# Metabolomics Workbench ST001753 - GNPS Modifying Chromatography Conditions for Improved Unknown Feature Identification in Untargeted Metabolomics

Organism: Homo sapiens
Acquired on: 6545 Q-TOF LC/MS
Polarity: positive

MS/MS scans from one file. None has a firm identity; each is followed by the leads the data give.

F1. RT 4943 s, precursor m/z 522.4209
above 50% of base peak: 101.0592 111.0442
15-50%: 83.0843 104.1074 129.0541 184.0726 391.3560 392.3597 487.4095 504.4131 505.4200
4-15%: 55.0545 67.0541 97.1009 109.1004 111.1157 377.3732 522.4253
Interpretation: By mass alone: 111.1157 C8H15+, 104.1074 C5H14NO+, 97.1009 C7H13+, 83.0843 C6H11+, 67.0541 C5H7+, 55.0545 C4H7+. Often a marker: 104.1074 (choline); isomers are possible.

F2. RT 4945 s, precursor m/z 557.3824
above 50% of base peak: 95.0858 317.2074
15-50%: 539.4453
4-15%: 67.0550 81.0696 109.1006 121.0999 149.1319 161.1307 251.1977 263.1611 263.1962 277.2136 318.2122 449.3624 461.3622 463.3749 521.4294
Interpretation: By mass alone: 149.1319 C11H17+, 109.1006 C8H13+, 95.0858 C7H11+, 81.0696 C6H9+, 67.0550 C5H7+. Candidate ion formulas, none certain: C32H54NaO6+ (82% of fragment height).

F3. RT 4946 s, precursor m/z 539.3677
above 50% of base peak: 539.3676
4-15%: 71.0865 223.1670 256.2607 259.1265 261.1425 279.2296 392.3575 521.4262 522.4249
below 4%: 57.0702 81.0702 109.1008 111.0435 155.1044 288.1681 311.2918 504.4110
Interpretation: By mass alone: 109.1008 C8H13+, 81.0702 C6H9+, 71.0865 C5H11+, 57.0702 C4H9+.

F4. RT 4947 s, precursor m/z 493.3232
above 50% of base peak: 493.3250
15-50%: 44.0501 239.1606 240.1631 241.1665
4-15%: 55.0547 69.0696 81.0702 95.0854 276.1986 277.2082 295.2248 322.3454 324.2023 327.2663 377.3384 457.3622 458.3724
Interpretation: By mass alone: 95.0854 C7H11+, 81.0702 C6H9+, 69.0696 C5H9+, 55.0547 C4H7+, 44.0501 C2H6N+.

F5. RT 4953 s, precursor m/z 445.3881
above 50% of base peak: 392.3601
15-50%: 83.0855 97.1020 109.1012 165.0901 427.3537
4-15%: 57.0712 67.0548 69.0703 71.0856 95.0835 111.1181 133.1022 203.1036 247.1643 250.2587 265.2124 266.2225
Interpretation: By mass alone: 133.1022 C10H13+, 109.1012 C8H13+, 97.1020 C7H13+, 83.0855 C6H11+, 71.0856 C5H11+, 69.0703 C5H9+, 67.0548 C5H7+.

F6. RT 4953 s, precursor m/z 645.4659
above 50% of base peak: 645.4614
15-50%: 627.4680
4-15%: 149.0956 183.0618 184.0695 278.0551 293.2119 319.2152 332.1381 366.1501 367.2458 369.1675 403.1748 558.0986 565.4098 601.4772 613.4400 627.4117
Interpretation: Precursor loses CH4O to 613.4400, CO2 to 601.4772.

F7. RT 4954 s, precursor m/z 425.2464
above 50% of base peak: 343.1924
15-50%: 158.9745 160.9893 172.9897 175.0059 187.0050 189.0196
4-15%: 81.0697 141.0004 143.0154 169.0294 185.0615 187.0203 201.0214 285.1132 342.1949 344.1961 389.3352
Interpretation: By mass alone: 81.0697 C6H9+. Candidate ion formulas, none certain: C22H37N2O4S+ (91% of fragment height).

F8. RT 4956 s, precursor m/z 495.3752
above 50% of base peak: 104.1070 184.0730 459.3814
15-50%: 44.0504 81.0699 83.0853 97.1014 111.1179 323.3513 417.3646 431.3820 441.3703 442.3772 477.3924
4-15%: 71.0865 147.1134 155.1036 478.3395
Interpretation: By mass alone: 111.1179 C8H15+, 104.1070 C5H14NO+, 97.1014 C7H13+, 83.0853 C6H11+, 81.0699 C6H9+, 71.0865 C5H11+, 44.0504 C2H6N+. Often a marker: 104.1070 (choline); isomers are possible.

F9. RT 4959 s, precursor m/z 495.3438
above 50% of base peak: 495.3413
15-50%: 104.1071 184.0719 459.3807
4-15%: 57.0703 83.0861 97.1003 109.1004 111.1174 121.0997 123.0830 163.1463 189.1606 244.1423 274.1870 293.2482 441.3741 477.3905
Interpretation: By mass alone: 111.1174 C8H15+, 104.1071 C5H14NO+, 97.1003 C7H13+, 83.0861 C6H11+, 57.0703 C4H9+. Often a marker: 104.1071 (choline); isomers are possible.

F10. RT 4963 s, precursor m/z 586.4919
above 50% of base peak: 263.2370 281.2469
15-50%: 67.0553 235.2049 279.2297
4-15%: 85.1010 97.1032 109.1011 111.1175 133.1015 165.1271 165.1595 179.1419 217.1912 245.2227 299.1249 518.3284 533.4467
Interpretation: By mass alone: 133.1015 C10H13+, 111.1175 C8H15+, 109.1011 C8H13+, 85.1010 C6H13+, 67.0553 C5H7+.

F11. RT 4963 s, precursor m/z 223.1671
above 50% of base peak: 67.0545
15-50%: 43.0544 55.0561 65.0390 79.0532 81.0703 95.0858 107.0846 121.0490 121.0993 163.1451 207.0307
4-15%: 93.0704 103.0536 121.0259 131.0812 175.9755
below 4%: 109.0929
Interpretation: Precursor loses C2H4O2 to 163.1451. By mass alone: 43.0544 C3H7+.

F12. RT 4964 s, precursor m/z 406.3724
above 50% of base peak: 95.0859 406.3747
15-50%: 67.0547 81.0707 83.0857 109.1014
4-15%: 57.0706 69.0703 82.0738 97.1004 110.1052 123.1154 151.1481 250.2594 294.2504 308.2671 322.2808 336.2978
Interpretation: By mass alone: 151.1481 C11H19+, 109.1014 C8H13+, 97.1004 C7H13+, 95.0859 C7H11+, 83.0857 C6H11+, 81.0707 C6H9+, 69.0703 C5H9+, 67.0547 C5H7+, 57.0706 C4H9+.

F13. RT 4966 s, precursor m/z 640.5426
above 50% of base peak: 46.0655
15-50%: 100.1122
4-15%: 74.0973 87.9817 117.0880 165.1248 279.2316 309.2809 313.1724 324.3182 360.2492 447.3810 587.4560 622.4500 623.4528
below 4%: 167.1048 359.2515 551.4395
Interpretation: By mass alone: 100.1122 C6H14N+, 74.0973 C4H12N+, 46.0655 C2H8N+.

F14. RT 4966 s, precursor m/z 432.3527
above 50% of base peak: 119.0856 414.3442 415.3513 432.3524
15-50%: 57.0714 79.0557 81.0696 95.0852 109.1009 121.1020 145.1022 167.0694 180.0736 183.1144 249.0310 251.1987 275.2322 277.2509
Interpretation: By mass alone: 121.1020 C9H13+, 119.0856 C9H11+, 109.1009 C8H13+, 95.0852 C7H11+, 81.0696 C6H9+.

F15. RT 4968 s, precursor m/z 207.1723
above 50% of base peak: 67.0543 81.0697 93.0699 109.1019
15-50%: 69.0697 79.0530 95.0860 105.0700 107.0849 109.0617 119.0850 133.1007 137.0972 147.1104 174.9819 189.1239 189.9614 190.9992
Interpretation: By mass alone: 133.1007 C10H13+, 119.0850 C9H11+, 107.0849 C8H11+, 93.0699 C7H9+, 81.0697 C6H9+, 69.0697 C5H9+.

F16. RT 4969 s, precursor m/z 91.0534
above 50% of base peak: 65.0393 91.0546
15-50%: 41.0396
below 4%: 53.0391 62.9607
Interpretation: Tentative composition C7H7+. Confidence 0.82.
Peak formulas, by exact mass: 41.0396: C3H5+ | 53.0391: C4H5+ | 65.0393: C5H5+ | 91.0546: precursor

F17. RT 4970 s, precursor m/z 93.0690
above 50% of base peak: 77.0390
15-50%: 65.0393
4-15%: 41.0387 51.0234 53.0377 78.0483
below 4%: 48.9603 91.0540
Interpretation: Tentative composition C7H9+. Confidence 0.90.
Peak formulas, by exact mass: 41.0387: C3H5+ | 51.0234: C4H3+ | 53.0377: C4H5+ | 65.0393: C5H5+ | 77.0390: C6H5+

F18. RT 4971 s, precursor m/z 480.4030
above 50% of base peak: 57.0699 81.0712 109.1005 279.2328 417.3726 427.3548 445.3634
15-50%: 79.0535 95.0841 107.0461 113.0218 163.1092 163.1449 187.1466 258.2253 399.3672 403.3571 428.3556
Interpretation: Precursor loses H2O + NH3 to 445.3634. By mass alone: 109.1005 C8H13+, 57.0699 C4H9+. Candidate ion formulas, none certain: C29H54NO4+ (57% of fragment height).

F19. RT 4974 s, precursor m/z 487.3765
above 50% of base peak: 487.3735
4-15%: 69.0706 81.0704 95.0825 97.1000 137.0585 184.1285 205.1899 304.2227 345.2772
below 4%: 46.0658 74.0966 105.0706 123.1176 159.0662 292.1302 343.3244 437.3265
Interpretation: By mass alone: 123.1176 C9H15+, 105.0706 C8H9+, 97.1000 C7H13+, 81.0704 C6H9+, 74.0966 C4H12N+, 69.0706 C5H9+, 46.0658 C2H8N+.

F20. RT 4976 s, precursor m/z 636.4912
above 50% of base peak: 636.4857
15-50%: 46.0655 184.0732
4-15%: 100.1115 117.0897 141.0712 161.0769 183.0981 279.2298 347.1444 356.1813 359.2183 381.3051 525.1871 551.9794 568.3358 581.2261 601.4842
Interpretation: By mass alone: 100.1115 C6H14N+, 46.0655 C2H8N+.

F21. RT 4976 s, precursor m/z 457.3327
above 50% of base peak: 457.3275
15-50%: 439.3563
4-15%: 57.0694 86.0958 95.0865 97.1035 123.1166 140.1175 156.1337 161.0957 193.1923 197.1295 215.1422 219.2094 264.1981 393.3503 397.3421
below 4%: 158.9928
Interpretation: By mass alone: 140.1175 C7H14N3+, 123.1166 C9H15+, 95.0865 C7H11+, 86.0958 C5H12N+, 57.0694 C4H9+.

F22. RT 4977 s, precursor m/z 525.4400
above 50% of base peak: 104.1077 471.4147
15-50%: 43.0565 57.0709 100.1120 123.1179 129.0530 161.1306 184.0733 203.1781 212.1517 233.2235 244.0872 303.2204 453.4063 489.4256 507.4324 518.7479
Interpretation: By mass alone: 104.1077 C5H14NO+, 100.1120 C6H14N+, 57.0709 C4H9+. Often a marker: 104.1077 (choline); isomers are possible.

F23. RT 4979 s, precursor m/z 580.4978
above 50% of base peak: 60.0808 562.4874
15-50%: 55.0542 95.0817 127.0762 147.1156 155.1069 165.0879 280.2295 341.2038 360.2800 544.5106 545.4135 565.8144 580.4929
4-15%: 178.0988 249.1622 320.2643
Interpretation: Precursor loses H2O to 562.4874. By mass alone: 127.0762 C7H11O2+, 60.0808 C3H10N+, 55.0542 C4H7+.

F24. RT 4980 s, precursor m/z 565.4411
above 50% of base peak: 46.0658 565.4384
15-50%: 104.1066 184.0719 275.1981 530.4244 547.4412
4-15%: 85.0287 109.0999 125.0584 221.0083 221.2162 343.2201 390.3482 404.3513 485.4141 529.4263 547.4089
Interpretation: By mass alone: 104.1066 C5H14NO+, 85.0287 C4H5O2+, 46.0658 C2H8N+. Often a marker: 104.1066 (choline); isomers are possible.

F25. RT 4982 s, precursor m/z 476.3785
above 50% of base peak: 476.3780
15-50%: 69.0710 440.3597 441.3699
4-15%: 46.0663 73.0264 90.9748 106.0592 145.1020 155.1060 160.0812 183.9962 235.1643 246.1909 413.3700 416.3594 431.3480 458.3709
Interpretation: By mass alone: 145.1020 C11H13+, 69.0710 C5H9+, 46.0663 C2H8N+.
